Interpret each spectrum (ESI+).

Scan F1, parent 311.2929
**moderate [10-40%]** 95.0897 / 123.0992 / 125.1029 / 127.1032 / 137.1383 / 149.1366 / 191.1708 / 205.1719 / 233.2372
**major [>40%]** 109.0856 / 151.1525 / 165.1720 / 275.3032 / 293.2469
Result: Tentative composition C20H39O2+. Some main peaks are unassigned, so the spectrum may be mixed. RT 19.2 min.

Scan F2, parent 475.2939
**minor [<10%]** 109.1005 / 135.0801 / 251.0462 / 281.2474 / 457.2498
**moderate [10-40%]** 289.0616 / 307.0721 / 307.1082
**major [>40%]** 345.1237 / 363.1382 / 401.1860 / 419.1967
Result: Tentative composition C28H44O4P+. Some main peaks are unassigned, so the spectrum may be mixed. RT 19.2 min.

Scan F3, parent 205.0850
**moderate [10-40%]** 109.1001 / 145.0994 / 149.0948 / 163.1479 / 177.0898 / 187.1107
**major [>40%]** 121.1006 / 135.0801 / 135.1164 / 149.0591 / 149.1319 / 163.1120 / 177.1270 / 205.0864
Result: The ion is C12H13O3+. RT 19.3 min.

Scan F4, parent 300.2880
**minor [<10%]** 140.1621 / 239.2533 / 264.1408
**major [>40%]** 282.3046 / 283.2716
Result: The ion is C18H38NO2+. Some main peaks are unassigned, so the spectrum may be mixed. RT 19.4 min.

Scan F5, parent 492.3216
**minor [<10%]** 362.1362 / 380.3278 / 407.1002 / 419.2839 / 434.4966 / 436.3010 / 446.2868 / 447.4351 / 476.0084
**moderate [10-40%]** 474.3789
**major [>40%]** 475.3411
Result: Tentative composition C28H47NO4P+. A better scan would help confirm this. Some main peaks are unassigned, so the spectrum may be mixed. RT 19.5 min.

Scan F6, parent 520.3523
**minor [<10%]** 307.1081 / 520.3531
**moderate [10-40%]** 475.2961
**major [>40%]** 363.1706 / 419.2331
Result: [M+NH4]+ of C30H47O4P; best candidate, uncertain: bis(2,4-ditert-butylphenyl) ethyl phosphate, CCOP(=O)(Oc1ccc(C(C)(C)C)cc1C(C)(C)C)Oc1ccc(C(C)(C)C)cc1C(C)(C)C. A better scan would help confirm this. (p = 0.66). RT 19.6 min.
Possible structures for C30H47O4P [M+NH4]+ (probability): 0.66 bis(2,4-ditert-butylphenyl) ethyl phosphate, CCOP(=O)(Oc1ccc(C(C)(C)C)cc1C(C)(C)C)Oc1ccc(C(C)(C)C)cc1C(C)(C)C; 0.34 other
Fragment ions: m/z 307.1081 C16H20O4P+; m/z 363.1706 C20H28O4P+; m/z 419.2331 C24H36O4P+; m/z 475.2961 C28H44O4P+ (loss of C2H7N); m/z 520.3531 precursor

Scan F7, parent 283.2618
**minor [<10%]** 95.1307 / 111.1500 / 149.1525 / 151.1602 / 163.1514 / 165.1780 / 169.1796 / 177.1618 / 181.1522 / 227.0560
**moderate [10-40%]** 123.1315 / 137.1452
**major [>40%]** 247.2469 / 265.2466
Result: Ion C18H35O2+, likely [M+H]+ of C18H34O2; structure open. Some main peaks are unassigned, so the spectrum may be mixed. RT 19.7 min.

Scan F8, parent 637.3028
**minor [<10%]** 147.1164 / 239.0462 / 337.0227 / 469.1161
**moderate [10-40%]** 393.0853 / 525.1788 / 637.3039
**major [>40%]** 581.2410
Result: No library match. Candidate ion formulas, none certain: C29H49O15+ (score 0.83, explains 96%). The first would be C29H48O15 as [M+H]+. Under C29H49O15+: assigned ions: 581.2410 C25H41O15+, 525.1788 C21H33O15+, 469.1161 C17H25O15+, 393.0853 C11H21O15+, 337.0227 C7H13O15+. Losses from the precursor: C4H8 to 581.2410. RT 19.7 min.

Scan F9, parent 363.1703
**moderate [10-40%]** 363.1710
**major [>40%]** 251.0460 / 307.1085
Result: Ion C20H28O4P+, likely [M+H]+ of C20H27O4P; structure open. (p = 0.72). RT 19.7 min.
Possible structures for C20H27O4P [M+H]+ (probability): 0.28 bis(4-tert-butylphenyl) hydrogen phosphate, CC(C)(C)c1ccc(OP(=O)(O)Oc2ccc(C(C)(C)C)cc2)cc1; 0.08 bis(2-tert-butylphenyl) hydrogen phosphate, CC(C)(C)c1ccccc1OP(=O)(O)Oc1ccccc1C(C)(C)C; 0.64 other
Fragment ions: m/z 251.0460 C12H12O4P+; m/z 307.1085 C16H20O4P+ (loss of C4H8); m/z 363.1710 precursor

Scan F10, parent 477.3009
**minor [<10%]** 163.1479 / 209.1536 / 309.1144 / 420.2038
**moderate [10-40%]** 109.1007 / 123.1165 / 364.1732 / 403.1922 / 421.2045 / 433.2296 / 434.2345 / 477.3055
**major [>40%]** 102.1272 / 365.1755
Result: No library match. No formula scored well. Small ions: 163.1479 C12H19+, 123.1165 C9H15+, 109.1007 C8H13+, 102.1272 C6H16N+. RT 19.8 min.

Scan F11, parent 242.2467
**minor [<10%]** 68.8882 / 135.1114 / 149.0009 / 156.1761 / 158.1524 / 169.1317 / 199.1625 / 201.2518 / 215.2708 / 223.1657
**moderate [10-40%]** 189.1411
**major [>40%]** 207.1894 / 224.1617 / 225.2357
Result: Tentative composition C15H32NO+. A better scan would help confirm this. RT 20.0 min.

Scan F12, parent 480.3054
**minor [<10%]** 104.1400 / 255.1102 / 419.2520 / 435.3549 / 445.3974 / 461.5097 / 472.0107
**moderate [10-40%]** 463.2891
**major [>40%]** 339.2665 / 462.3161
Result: Tentative composition C23H47NO7P+. A better scan would help confirm this. (p = 0.69). RT 20.0 min.

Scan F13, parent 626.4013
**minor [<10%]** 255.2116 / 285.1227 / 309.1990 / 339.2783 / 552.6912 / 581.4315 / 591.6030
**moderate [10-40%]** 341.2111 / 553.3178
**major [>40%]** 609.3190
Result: The ion is C37H56NO7+. A better scan would help confirm this. Some main peaks are unassigned, so the spectrum may be mixed. RT 20.0 min.

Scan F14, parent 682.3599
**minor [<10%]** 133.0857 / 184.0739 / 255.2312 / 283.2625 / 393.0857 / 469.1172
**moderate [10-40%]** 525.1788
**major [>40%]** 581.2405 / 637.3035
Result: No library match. Candidate ion formulas, none certain: C31H56NO15+ (score 0.79, explains 97%). Under C31H56NO15+: fragments: 637.3035 C29H49O15+, 581.2405 C25H41O15+, 525.1788 C21H33O15+, 393.0857 C11H21O15+, 255.2312 C16H31O2+. Losses from the precursor: C2H7N to 637.3035. RT 20.2 min.

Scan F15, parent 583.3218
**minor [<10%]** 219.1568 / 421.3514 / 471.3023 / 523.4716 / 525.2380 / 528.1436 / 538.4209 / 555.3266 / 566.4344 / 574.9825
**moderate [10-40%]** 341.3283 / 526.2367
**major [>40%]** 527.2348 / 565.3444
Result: The ion is C32H48NaO8+. A better scan would help confirm this. Some main peaks are unassigned, so the spectrum may be mixed. RT 20.2 min.

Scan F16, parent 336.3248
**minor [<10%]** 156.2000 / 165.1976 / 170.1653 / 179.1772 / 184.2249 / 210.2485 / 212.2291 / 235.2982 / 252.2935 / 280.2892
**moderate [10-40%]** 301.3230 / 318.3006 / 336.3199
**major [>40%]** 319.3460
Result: The ion is C22H42NO+. A better scan would help confirm this. Some main peaks are unassigned, so the spectrum may be mixed. RT 20.3 min.

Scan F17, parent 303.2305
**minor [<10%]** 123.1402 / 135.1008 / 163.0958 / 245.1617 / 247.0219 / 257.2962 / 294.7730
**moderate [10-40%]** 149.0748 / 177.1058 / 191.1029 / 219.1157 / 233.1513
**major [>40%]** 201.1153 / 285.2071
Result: Tentative composition C20H31O2+. A better scan would help confirm this. Some main peaks are unassigned, so the spectrum may be mixed. RT 20.3 min.

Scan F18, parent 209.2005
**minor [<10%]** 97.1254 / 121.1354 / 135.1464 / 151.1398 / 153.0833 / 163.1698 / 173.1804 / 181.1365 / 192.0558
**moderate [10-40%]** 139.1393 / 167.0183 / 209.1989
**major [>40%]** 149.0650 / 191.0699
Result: The ion is C13H25N2+. A better scan would help confirm this. Some main peaks are unassigned, so the spectrum may be mixed. RT 20.4 min.

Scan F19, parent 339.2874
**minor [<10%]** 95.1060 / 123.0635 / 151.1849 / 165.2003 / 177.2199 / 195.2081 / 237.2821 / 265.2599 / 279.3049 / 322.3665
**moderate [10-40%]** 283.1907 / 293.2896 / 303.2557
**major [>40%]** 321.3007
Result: The ion is C21H39O3+. A better scan would help confirm this. Some main peaks are unassigned, so the spectrum may be mixed. RT 20.4 min.

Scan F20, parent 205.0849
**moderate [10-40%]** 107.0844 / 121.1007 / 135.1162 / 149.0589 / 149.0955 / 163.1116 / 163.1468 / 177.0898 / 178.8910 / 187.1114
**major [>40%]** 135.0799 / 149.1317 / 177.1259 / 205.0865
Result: Tentative composition C12H13O3+. RT 20.4 min.

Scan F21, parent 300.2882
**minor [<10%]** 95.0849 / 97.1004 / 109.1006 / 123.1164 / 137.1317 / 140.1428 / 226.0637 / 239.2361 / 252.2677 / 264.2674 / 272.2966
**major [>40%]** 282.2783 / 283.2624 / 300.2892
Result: Likely Palmitoylethanolamide, CCCCCCCCCCCCCCCC(=O)NCCO or a close isomer (C18H37NO2, [M+H]+). Likely class: Organonitrogen compounds. (p = 0.87). RT 20.4 min.
Possible structures for C18H37NO2 [M+H]+ (probability): 0.36 Palmitoylethanolamide, CCCCCCCCCCCCCCCC(=O)NCCO; 0.04 2-aminoethyl hexadecanoate, CCCCCCCCCCCCCCCC(=O)OCCN; 0.60 other
Fragment ions: m/z 95.0849 C7H11+; m/z 109.1006 C8H13+; m/z 123.1164 C9H15+; m/z 239.2361 C16H31O+ (loss of C2H7NO); m/z 252.2677 C17H34N+ (loss of CH4O2); m/z 282.2783 C18H36NO+ (loss of H2O); m/z 283.2624 C18H35O2+ (loss of NH3); m/z 300.2892 precursor

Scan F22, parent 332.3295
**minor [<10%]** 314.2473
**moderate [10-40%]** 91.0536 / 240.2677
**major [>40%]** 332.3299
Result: Likely Benzyl-dimethyl-tetradecylammonium, CCCCCCCCCCCCCC[N+](C)(C)Cc1ccccc1 or a close isomer (C23H42N, [M]+). (p = 0.90). RT 20.5 min.
Possible structures (probability): 0.48 Benzyl-dimethyl-tetradecylammonium, CCCCCCCCCCCCCC[N+](C)(C)Cc1ccccc1 as [M]+; 0.08 N-benzyl-14-methylpentadecan-1-amine, CC(C)CCCCCCCCCCCCCNCc1ccccc1 as [M+H]+; 0.04 N-benzylhexadecan-1-amine, CCCCCCCCCCCCCCCCNCc1ccccc1 as [M+H]+; 0.40 other
Fragment ions: m/z 91.0536 C7H7+; m/z 240.2677 C16H34N+ (loss of C7H8); m/z 332.3299 precursor

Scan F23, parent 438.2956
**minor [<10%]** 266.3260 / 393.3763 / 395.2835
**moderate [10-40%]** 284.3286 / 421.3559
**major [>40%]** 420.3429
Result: The ion is C21H45NO6P+. A better scan would help confirm this. Some main peaks are unassigned, so the spectrum may be mixed. RT 20.6 min.

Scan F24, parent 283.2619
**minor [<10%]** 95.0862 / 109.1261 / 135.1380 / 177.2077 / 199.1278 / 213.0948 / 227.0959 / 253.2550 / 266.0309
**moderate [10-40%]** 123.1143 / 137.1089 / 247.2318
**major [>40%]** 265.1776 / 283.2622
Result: Tentative composition C18H35O2+. RT 20.7 min.

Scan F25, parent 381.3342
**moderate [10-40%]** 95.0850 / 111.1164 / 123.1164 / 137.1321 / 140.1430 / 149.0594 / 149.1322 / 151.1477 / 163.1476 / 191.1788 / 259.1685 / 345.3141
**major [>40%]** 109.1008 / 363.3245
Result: Ion C24H45O3+, likely [M+H]+ of C24H44O3; structure open. (p = 0.81). RT 20.7 min.
Fragment ions: m/z 95.0850 C7H11+; m/z 109.1008 C8H13+; m/z 111.1164 C8H15+; m/z 123.1164 C9H15+; m/z 137.1321 C10H17+; m/z 149.1322 C11H17+; m/z 151.1477 C11H19+; m/z 163.1476 C12H19+; m/z 191.1788 C14H23+; m/z 345.3141 C24H41O+ (loss of 2 H2O); m/z 363.3245 C24H43O2+ (loss of H2O)

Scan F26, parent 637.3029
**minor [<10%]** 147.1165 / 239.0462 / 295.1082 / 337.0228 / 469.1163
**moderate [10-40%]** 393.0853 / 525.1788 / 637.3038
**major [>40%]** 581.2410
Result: Tentative composition C33H51O8P2+. Another ion of the same compound would help confirm this. (p = 0.67). RT 20.8 min.
Fragment ions: m/z 337.0228 C11H15O8P2+; m/z 393.0853 C15H23O8P2+; m/z 469.1163 C21H27O8P2+; m/z 525.1788 C25H35O8P2+; m/z 581.2410 C29H43O8P2+ (loss of C4H8); m/z 637.3038 precursor

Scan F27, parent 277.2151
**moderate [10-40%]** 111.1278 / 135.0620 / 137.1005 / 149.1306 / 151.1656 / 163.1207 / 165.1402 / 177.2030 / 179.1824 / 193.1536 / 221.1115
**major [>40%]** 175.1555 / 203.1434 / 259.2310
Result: The ion is C18H29O2+. A better scan would help confirm this. Some main peaks are unassigned, so the spectrum may be mixed. RT 20.8 min.

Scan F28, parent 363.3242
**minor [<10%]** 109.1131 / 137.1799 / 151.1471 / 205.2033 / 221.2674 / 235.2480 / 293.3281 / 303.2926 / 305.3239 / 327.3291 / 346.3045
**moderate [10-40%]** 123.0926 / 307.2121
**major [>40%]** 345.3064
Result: Tentative composition C24H43O2+. A better scan would help confirm this. Some main peaks are unassigned, so the spectrum may be mixed. RT 20.9 min.

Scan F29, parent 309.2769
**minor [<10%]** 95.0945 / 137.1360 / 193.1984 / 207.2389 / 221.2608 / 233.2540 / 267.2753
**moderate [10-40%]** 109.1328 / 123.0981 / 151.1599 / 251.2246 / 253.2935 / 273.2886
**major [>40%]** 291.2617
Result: Tentative composition C20H37O2+. RT 20.9 min.

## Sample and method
Sample origin: Homo sapiens
MS platform: LTQ Orbitrap Velos
Preparation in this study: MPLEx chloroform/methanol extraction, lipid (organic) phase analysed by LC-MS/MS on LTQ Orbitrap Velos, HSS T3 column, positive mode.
Treatment: icMERS-CoV infection
Method: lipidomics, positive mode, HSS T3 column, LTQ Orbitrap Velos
Time: 0 h
Material: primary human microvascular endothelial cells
Extract: MPLEx chloroform phase (lipids)
Data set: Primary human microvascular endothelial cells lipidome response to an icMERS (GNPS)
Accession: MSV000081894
